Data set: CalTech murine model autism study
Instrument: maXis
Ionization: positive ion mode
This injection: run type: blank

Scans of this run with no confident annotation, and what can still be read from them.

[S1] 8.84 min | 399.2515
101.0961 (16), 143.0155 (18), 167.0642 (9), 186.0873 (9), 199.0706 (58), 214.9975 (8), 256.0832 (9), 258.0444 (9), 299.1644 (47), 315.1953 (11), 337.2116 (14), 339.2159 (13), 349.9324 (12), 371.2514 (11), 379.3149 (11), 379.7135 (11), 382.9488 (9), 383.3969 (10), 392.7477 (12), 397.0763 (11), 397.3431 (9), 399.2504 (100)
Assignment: Composition C18H40O7P+; not identified further. A better scan would help confirm this.

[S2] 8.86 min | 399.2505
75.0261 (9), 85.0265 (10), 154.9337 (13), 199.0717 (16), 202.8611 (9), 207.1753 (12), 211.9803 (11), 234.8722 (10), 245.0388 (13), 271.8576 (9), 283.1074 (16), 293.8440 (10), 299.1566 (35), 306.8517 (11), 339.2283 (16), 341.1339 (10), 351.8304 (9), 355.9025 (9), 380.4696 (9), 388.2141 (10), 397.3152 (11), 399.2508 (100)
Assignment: Composition C18H40O7P+; not identified further. A better scan would help confirm this.

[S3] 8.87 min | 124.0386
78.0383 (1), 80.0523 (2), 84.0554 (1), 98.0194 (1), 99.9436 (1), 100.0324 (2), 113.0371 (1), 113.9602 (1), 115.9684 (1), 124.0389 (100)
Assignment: Tentative composition C6H6NO2+.

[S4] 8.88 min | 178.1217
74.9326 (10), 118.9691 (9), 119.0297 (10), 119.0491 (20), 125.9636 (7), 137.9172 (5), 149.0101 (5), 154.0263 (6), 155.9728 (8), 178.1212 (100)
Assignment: Composition C11H16NO+; not identified further. A better scan would help confirm this.

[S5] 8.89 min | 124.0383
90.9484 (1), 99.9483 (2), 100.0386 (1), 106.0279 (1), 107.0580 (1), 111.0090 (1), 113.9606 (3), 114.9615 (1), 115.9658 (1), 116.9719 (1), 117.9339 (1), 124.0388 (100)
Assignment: Tentative composition C6H6NO2+. A better scan would help confirm this.

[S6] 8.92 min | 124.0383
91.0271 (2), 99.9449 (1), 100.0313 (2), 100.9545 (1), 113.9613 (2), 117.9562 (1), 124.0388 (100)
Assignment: Tentative composition C6H6NO2+. A better scan would help confirm this.

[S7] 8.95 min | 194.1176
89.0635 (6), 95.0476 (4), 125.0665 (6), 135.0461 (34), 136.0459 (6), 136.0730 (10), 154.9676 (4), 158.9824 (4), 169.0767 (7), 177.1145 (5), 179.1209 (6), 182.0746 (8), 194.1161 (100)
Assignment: Tentative composition C11H16NO2+.

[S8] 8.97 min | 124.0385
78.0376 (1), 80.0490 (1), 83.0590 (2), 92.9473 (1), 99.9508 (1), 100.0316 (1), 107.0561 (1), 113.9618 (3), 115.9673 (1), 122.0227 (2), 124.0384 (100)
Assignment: Tentative composition C6H6NO2+. A better scan would help confirm this.
